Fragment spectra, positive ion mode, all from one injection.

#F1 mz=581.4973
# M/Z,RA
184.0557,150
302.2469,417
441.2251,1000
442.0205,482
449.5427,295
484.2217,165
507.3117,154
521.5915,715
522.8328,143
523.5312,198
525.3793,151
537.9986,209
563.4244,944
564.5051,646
Best ion formula, uncertain: C36H66N2NaO2+. This ion alone may not settle the call. RT = 1281 s

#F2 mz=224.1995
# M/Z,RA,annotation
95.0850,168,C7H11+ (loss of C7H15NO)
97.1007,62,C7H13+ (loss of C7H13NO)
107.0851,64,C8H11+ (loss of C6H15NO)
109.1008,237,C8H13+ (loss of C6H13NO)
114.0909,91,C6H12NO+ (loss of C8H14)
123.1164,147,C9H15+ (loss of C5H11NO)
128.1066,118,C7H14NO+ (loss of C7H12)
133.1008,112,
142.1223,80,C8H16NO+ (loss of C6H10)
147.1165,82,C11H15+ (loss of C3H11NO)
165.1634,115,C12H21+ (loss of C2H5NO)
189.1633,779,C14H21+ (loss of H2O + NH3)
207.1739,639,C14H23O+ (loss of NH3)
224.2004,1000,C14H26NO+ precursor
Tentatively the lipid FA 14:2 amide (C14H25NO, [M+H]+). RT = 1283 s

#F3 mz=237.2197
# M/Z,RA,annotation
95.0849,29,C7H11+ (loss of C9H18O)
97.1006,33,C7H13+ (loss of C9H16O)
109.1007,31,C8H13+ (loss of C8H16O)
111.0800,23,C7H11O+ (loss of C9H18)
116.9675,100,
121.1008,28,C9H13+ (loss of C7H16O)
123.1164,32,C9H15+ (loss of C7H14O)
135.1164,44,C10H15+ (loss of C6H14O)
137.1321,26,C10H17+ (loss of C6H12O)
149.1321,37,C11H17+ (loss of C5H12O)
163.1477,23,C12H19+ (loss of C4H10O)
195.0355,221,
219.2100,174,C16H27+ (loss of H2O)
237.2204,1000,C16H29O+ precursor
Ion formula C16H29O+; adduct and structure open. RT = 1252 s

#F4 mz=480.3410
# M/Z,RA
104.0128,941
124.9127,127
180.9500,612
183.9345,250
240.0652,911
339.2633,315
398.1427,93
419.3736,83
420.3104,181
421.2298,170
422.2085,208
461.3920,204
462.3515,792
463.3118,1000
Ion formula C24H51NO6P+; adduct and structure open. A better scan would help confirm this. RT = 1268 s

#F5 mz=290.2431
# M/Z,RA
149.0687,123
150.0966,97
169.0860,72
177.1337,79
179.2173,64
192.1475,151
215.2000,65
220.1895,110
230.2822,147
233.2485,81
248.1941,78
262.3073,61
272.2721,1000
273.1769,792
Ion formula C17H33NNaO+; adduct and structure open. This ion alone may not settle the call. Some main peaks are unassigned, so the spectrum may be mixed. RT = 1332 s

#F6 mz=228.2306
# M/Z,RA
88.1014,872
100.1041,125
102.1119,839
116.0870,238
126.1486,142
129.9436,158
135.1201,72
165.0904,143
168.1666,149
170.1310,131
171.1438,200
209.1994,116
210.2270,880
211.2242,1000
Best ion formula, uncertain: C14H30NO+. A better scan would help confirm this. Some main peaks are unassigned, so the spectrum may be mixed. RT = 1316 s

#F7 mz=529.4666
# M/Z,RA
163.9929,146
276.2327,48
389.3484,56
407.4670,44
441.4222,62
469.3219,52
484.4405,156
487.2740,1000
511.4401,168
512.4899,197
Best ion formula, uncertain: C32H62N2NaO2+. This ion alone may not settle the call. Some main peaks are unassigned, so the spectrum may be mixed. RT = 1250 s

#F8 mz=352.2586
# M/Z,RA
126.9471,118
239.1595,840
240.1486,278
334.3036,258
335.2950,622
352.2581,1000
Best ion formula, uncertain: C22H35NNaO+. This ion alone may not settle the call. RT = 1329 s

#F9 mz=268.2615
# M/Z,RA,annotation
95.0849,64,C7H11+ (loss of C10H23NO)
97.1006,114,C7H13+ (loss of C10H21NO)
109.1007,59,C8H13+ (loss of C9H21NO)
111.1163,71,C8H15+ (loss of C9H19NO)
114.0908,89,C6H12NO+ (loss of C11H22)
121.1008,64,C9H13+ (loss of C8H21NO)
128.1066,78,C7H14NO+ (loss of C10H20)
135.1164,96,C10H15+ (loss of C7H19NO)
142.1222,60,C8H16NO+ (loss of C9H18)
149.1321,97,
163.1477,76,
233.2257,337,C17H29+ (loss of H2O + NH3)
251.2361,320,C17H31O+ (loss of NH3)
268.2625,1000,C17H34NO+ precursor
Likely the lipid FA 17:1 amide (C17H33NO, [M+H]+). RT = 1323 s

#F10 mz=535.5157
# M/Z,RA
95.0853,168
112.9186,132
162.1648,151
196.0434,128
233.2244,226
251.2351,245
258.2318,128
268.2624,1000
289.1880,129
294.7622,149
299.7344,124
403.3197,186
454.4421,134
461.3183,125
Best ion formula, uncertain: C34H67N2O2+. This ion alone may not settle the call. RT = 1335 s

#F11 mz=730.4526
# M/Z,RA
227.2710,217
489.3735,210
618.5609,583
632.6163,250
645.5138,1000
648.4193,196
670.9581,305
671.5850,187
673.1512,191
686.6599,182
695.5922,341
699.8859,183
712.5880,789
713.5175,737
Best ion formula, uncertain: C40H70Cl2NO6+. This ion alone may not settle the call. Some main peaks are unassigned, so the spectrum may be mixed. RT = 1263 s

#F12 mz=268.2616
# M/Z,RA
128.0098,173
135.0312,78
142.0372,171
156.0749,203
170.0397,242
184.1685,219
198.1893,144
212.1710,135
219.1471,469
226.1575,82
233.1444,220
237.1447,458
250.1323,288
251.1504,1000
Best ion formula, uncertain: C17H34NO+. Some main peaks are unassigned, so the spectrum may be mixed. RT = 1259 s

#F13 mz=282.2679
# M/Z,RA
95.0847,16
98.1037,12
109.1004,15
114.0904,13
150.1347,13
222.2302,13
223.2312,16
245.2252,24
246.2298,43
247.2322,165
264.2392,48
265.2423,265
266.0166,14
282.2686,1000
Neutral losses: NH3 to 265.2423, H2O + NH3 to 247.2322. RT = 1277 s

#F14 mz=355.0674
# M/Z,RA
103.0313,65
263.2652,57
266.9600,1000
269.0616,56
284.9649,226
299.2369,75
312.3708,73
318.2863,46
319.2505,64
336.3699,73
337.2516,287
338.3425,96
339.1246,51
Reads as siloxane background ion. A better scan would help confirm this. RT = 1320 s

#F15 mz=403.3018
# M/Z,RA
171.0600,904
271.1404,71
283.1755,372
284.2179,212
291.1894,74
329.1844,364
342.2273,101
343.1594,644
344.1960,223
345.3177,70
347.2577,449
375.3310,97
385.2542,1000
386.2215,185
Best ion formula, uncertain: C22H43O6+. A better scan would help confirm this. Some main peaks are unassigned, so the spectrum may be mixed. RT = 1322 s

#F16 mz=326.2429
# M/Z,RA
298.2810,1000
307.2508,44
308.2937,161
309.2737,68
Best ion formula, uncertain: C20H33NNaO+. This ion alone may not settle the call. Some main peaks are unassigned, so the spectrum may be mixed. RT = 1282 s

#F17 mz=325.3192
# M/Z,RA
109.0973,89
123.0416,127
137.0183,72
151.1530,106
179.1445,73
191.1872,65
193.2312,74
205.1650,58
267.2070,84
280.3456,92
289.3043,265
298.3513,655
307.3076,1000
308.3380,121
Ion formula C20H41N2O+; adduct and structure open. A better scan would help confirm this. RT = 1313 s

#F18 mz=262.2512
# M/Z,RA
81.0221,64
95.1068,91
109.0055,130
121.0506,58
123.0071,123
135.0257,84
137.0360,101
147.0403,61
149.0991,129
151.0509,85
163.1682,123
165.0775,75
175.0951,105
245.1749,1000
Best ion formula, uncertain: C18H32N+. A better scan would help confirm this. Some main peaks are unassigned, so the spectrum may be mixed. RT = 1282 s

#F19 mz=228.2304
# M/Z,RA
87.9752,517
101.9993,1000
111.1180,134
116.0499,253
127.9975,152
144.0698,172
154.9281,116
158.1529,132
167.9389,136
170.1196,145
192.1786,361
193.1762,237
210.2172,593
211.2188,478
Best ion formula, uncertain: C14H30NO+. Some main peaks are unassigned, so the spectrum may be mixed. RT = 1252 s

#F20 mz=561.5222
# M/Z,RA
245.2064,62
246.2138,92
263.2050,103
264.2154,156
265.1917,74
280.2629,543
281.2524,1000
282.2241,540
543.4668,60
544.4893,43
Best ion formula, uncertain: C36H67N2O2+. The selected precursor is its M+2 isotope peak. RT = 1279 s

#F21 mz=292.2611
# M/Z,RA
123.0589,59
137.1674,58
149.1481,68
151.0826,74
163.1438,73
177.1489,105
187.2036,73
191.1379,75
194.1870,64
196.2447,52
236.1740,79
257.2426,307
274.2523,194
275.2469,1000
Best ion formula, uncertain: C19H34NO+. Some main peaks are unassigned, so the spectrum may be mixed. RT = 1273 s

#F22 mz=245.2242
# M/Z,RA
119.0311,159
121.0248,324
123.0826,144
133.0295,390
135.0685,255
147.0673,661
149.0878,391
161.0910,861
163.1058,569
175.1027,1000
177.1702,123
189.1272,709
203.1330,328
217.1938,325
Neutral losses: C2H4 to 217.1938. RT = 1287 s

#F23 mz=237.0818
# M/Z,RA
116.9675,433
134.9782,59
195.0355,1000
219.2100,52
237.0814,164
Reads as calcium adduct ion (CaC8H21O3S+). RT = 1317 s

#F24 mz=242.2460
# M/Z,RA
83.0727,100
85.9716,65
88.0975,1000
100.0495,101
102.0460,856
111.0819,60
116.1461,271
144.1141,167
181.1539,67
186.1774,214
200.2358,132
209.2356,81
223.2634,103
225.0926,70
Best ion formula, uncertain: C15H32NO+. A better scan would help confirm this. Some main peaks are unassigned, so the spectrum may be mixed. RT = 1252 s

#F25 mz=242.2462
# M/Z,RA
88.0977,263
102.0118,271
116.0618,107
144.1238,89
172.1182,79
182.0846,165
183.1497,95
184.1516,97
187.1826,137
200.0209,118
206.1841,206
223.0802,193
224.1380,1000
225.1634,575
Unassigned. RT = 1317 s

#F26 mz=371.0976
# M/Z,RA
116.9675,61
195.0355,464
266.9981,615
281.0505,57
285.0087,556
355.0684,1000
Reads as siloxane background ion. RT = 1310 s

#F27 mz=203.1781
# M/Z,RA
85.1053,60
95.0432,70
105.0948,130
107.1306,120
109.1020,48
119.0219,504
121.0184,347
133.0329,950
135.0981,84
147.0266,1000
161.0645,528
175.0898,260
Ion formula C15H23+; adduct and structure open. A better scan would help confirm this. Some main peaks are unassigned, so the spectrum may be mixed. RT = 1296 s

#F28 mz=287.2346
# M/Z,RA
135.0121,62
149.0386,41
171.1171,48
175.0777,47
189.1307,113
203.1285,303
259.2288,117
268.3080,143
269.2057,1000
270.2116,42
Ion formula C20H31O+; adduct and structure open. A better scan would help confirm this. Some main peaks are unassigned, so the spectrum may be mixed. RT = 1331 s

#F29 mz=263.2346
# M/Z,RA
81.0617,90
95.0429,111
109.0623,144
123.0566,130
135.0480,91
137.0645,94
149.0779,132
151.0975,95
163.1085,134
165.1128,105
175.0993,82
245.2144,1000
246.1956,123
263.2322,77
Ion formula C18H31O+; adduct and structure open. A better scan would help confirm this. Some main peaks are unassigned, so the spectrum may be mixed. RT = 1287 s

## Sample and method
Species: Homo sapiens
MS platform: LTQ Orbitrap Velos
Method: lipidomics, positive mode
Material: Calu-3 2B4 cells
Time: 18 hours
Treatment: icMERS-CoV infection
Dataset: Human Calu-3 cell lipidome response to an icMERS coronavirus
